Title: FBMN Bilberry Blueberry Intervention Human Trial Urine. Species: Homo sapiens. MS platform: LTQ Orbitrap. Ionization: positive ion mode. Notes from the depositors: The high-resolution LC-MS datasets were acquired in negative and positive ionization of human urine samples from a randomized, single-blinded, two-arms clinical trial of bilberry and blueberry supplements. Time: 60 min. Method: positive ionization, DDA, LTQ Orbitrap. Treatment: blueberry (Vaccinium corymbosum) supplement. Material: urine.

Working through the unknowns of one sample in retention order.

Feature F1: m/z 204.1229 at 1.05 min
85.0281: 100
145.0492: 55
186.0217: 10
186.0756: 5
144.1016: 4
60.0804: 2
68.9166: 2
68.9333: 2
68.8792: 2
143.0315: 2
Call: Best ion formula, uncertain: C9H18NO4+. This spectrum alone may not be enough to confirm it. Estimated probability 0.72.

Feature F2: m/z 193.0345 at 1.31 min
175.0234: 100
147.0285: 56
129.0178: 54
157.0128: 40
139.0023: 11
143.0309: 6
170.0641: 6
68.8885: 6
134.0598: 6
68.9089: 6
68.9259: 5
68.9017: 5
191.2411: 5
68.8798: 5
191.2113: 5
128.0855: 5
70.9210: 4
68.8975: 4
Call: [M+H]+ of C6H8O7; best candidate, uncertain: Citric acid, O=C(O)CC(O)(CC(=O)O)C(=O)O. Estimated probability 0.58.
Ranked candidates for C6H8O7 [M+H]+: Citric acid, O=C(O)CC(O)(CC(=O)O)C(=O)O: 0.58 | Isocitric acid, O=C(O)CC(C(=O)O)C(O)C(=O)O: 0.05 | 2-(dioxiran-3-ylmethyl)-2-hydroxybutanedioic acid, O=C(O)CC(O)(CC1OO1)C(=O)O: 0.04 | 3,5,6-trihydroxy-4-oxooxane-2-carboxylic acid, O=C1C(O)C(O)OC(C(=O)O)C1O: 0.03 | 1-hydroxypropane-1,1,3-tricarboxylic acid, O=C(O)CCC(O)(C(=O)O)C(=O)O: 0.03 | other: 0.27

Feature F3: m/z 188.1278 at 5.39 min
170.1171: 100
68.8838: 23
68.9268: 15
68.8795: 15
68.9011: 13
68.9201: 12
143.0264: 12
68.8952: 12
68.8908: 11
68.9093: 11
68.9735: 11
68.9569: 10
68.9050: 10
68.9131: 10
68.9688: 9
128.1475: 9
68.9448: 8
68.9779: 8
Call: The ion is C9H18NO3+. Some main peaks are unassigned, so the spectrum may be mixed.

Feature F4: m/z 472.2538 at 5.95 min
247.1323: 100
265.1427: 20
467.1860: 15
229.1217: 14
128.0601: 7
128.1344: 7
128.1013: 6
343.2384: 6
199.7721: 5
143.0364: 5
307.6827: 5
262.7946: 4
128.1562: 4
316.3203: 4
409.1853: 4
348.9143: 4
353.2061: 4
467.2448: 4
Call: Ion C23H38NO9+, likely [M+NH4]+ of C23H34O9; structure open. Estimated probability 0.79.

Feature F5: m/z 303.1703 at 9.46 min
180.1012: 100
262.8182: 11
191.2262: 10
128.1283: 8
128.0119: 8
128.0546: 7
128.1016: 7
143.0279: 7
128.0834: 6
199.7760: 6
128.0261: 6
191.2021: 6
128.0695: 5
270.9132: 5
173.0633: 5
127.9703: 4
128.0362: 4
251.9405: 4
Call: Best ion formula, uncertain: C17H23N2O3+. Estimated probability 0.61.
